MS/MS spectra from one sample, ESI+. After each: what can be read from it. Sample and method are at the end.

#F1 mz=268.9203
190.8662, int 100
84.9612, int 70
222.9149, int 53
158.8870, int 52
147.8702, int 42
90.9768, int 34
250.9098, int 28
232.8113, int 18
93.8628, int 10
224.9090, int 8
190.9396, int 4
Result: Reads as inorganic or metal-containing ion. (p = 0.65). Retention time: 0.4 min.

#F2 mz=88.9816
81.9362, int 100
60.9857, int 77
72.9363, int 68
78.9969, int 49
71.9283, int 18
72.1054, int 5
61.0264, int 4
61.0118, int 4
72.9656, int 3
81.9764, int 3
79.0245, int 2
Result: Reads as inorganic or metal-containing ion. A better scan would help confirm this. (p = 0.67). Retention time: 0.4 min.

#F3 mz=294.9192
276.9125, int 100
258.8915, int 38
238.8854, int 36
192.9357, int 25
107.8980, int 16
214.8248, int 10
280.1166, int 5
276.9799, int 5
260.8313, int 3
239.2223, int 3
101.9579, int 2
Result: Reads as inorganic or metal-containing ion. (p = 0.65). Retention time: 0.5 min.

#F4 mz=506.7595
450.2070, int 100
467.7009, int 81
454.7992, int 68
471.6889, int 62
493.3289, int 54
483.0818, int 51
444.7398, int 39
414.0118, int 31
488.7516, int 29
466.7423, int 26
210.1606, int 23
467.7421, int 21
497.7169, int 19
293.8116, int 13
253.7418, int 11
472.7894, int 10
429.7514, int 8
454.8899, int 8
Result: Reads as inorganic or metal-containing ion. (p = 0.65). Retention time: 0.5 min.

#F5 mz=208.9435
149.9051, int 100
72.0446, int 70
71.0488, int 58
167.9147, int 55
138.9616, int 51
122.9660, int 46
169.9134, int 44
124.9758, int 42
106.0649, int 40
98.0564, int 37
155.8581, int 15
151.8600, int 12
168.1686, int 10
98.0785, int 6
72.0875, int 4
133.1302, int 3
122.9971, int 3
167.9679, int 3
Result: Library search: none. No formula scored well. Retention time: 0.8 min.

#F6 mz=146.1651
72.0809, int 100 (C4H10N+ (*CCCCN))
84.0806, int 28
112.1099, int 11
60.9304, int 7
100.9575, int 7
60.9874, int 6
129.1370, int 5
102.9807, int 4
81.0435, int 3
73.0829, int 2
72.9371, int 2
104.0528, int 2
101.1344, int 1
Result: Likely spermidine, NCCCCNCCCN (C7H19N3, [M+H]+). Likely class: Organonitrogen compounds. A better scan would help confirm this. (p = 0.88). Retention time: 0.8 min.
Possible structures for C7H19N3 [M+H]+ (probability): spermidine, NCCCCNCCCN, p=0.88; other, p=0.12

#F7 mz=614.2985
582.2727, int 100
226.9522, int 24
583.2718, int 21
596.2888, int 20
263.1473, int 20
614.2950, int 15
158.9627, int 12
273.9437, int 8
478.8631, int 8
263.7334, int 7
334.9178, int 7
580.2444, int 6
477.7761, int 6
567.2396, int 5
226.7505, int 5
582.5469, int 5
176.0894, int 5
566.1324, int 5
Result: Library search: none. No formula scored well. Losses from the precursor: H2O to 596.2888, CH4O to 582.2727. Retention time: 0.9 min.

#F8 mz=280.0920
104.1072, int 100 (C5H14NO+ choline)
221.0194, int 67
105.1120, int 24
115.8911, int 6
223.9086, int 3
221.1121, int 2
221.0872, int 2
90.9302, int 2
Result: [M+Na]+ of C8H20NO6P: Glycero-3-phosphocholine, C[N+](C)(C)CCOP(=O)([O-])OCC(O)CO. A better scan would help confirm this. (p = 0.91). Retention time: 1.0 min.
Possible structures for C8H20NO6P [M+Na]+ (probability): Glycero-3-phosphocholine, C[N+](C)(C)CCOP(=O)([O-])OCC(O)CO, p=0.91; other, p=0.09

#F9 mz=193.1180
134.0805, int 100 (C5H12NO3+ (C2H5NO lost))
116.0717, int 35
101.0688, int 13
117.0703, int 12
72.0457, int 10
98.0565, int 10
73.0511, int 10
84.0415, int 9
134.1250, int 4
117.0916, int 2
98.0751, int 2
116.1111, int 1
116.1331, int 1
Result: Likely formula C7H16N2O4 ([M+H]+, ion C7H17N2O4+). A better scan would help confirm this. (p = 0.93). Retention time: 1.2 min.
Possible structures for C7H16N2O4 [M+H]+ (probability): NC(=O)CCNC(CO)(CO)CO, p=0.44; other, p=0.56

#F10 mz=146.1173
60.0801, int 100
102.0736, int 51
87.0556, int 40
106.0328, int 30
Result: The ion is C7H16NO2+. Some main peaks are unassigned, so the spectrum may be mixed. Retention time: 1.3 min.

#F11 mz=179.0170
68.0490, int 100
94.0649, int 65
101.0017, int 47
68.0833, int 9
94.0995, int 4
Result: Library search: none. No formula scored well. Retention time: 1.4 min.

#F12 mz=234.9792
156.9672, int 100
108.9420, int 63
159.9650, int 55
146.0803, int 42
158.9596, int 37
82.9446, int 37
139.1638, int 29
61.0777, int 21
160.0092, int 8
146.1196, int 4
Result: Reads as inorganic or metal-containing ion. (p = 0.65). Retention time: 1.5 min.

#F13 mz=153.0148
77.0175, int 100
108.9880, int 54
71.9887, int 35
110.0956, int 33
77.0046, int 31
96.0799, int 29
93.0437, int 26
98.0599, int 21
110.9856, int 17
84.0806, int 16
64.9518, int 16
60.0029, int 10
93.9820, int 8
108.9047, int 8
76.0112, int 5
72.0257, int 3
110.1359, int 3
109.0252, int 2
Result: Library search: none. No formula scored well. Retention time: 1.5 min.

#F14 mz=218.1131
104.0697, int 100 (C4H10NO2+)
176.0914, int 65 (C7H14NO4+ (CH2N2 lost))
72.0419, int 53
200.0995, int 42
130.0300, int 38
148.0956, int 26 (C6H14NO3+ (C2H2N2O lost))
183.0807, int 14
104.0978, int 13
130.0577, int 6
211.8643, int 6
104.1262, int 4
Result: Likely formula C8H15N3O4 ([M+H]+, ion C8H16N3O4+). Likely class: Carboxylic acids and derivatives. (p = 0.73). Retention time: 1.5 min.

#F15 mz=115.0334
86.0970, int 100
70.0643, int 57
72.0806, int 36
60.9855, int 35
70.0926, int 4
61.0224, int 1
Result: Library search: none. No formula scored well. Retention time: 1.9 min.

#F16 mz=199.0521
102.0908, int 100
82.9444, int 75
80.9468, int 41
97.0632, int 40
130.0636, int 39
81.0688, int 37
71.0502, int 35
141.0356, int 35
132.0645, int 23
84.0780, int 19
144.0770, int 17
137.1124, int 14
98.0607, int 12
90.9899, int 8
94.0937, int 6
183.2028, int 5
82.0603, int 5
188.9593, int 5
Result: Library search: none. No formula scored well. Fragments with one fitting formula: 81.0688 C6H9+. Retention time: 1.9 min.

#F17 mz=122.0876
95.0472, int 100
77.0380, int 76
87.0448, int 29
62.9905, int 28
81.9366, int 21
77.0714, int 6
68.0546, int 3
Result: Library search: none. No formula scored well. Retention time: 1.9 min.

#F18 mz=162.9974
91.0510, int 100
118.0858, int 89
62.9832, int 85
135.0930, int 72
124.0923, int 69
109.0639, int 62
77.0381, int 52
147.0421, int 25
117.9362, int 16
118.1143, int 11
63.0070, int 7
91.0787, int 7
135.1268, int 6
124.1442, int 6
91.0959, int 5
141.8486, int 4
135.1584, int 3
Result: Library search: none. No formula scored well. Retention time: 1.9 min.

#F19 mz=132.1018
86.0964, int 100 (C5H12N+ (CH2O2 lost))
69.0697, int 59 (C5H9+ (CH5NO2 lost))
87.0982, int 11
70.0736, int 8
90.9036, int 4
Result: Likely formula C6H13NO2 ([M+H]+, ion C6H14NO2+). (p = 0.89). Retention time: 2.0 min.
Possible structures for C6H13NO2 [M+H]+ (probability): Isoleucine, CCC(C)C(N)C(=O)O, p=0.30; Leucine, CC(C)CC(N)C(=O)O, p=0.08; Norleucine, CCCCC(N)C(=O)O, p=0.05; other, p=0.57

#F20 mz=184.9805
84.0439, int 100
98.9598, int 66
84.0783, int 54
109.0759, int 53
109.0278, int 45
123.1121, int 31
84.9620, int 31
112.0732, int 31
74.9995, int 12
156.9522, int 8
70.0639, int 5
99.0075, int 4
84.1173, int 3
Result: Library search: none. No formula scored well. Retention time: 2.0 min.

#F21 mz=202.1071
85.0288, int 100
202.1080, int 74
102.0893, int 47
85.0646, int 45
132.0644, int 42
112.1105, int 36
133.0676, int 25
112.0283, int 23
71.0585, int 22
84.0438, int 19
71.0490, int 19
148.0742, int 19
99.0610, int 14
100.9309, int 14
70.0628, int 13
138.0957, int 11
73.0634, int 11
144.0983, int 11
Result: The ion is C9H16NO4+. Retention time: 2.0 min.

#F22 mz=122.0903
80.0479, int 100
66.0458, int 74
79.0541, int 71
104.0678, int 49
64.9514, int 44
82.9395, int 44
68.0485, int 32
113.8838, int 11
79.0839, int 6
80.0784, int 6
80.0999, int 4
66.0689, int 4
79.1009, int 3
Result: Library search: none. No formula scored well. Retention time: 2.0 min.

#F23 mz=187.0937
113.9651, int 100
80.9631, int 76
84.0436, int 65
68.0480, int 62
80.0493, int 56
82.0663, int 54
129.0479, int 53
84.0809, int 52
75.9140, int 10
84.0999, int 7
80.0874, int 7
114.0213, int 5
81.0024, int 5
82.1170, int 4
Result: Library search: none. No formula scored well. Fragments with one fitting formula: 84.0809 C5H10N+, 80.0493 C5H6N+. Possible markers: 84.0809 (lysine or pipecolate immonium). Retention time: 2.1 min.

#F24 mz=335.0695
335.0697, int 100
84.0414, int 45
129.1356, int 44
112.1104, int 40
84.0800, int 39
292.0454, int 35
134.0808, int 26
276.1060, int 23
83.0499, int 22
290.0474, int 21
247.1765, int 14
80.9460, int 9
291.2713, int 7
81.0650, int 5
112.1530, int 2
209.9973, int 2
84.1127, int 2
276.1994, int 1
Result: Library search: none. No formula scored well. Losses from the precursor: CH3NO to 290.0474. Fragments with one fitting formula: 134.0808 C5H12NO3+, 84.0800 C5H10N+, 83.0499 C5H7O+. Possible markers: 84.0800 (lysine or pipecolate immonium). Retention time: 2.2 min.

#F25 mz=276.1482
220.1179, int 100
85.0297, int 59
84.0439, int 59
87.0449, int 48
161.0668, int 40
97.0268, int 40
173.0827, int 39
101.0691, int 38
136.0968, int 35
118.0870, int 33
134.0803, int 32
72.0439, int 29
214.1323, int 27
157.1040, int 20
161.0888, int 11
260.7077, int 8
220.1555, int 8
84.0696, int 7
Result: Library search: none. No formula scored well. Fragments with one fitting formula: 84.0439 C4H6NO+, 72.0439 C3H6NO+. Possible markers: 84.0439 (glutamate or glutamine fragment). Retention time: 2.3 min.

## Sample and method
Sample origin: Homo sapiens
Mass spectrometer: 6540 Q-TOF LC/MS
Study design: Human MAIT cells from healthy donors were stimulated for 16 h with cytokines (IL-12/IL-18), anti-CD3/CD28 antibodies or both, and compared with unstimulated cells. The study asks how TCR-dependent and TCR-independent stimulation change the intracellular metabolome.
Treatment: anti-CD3/CD28 antibodies
Time: 16 h
Material: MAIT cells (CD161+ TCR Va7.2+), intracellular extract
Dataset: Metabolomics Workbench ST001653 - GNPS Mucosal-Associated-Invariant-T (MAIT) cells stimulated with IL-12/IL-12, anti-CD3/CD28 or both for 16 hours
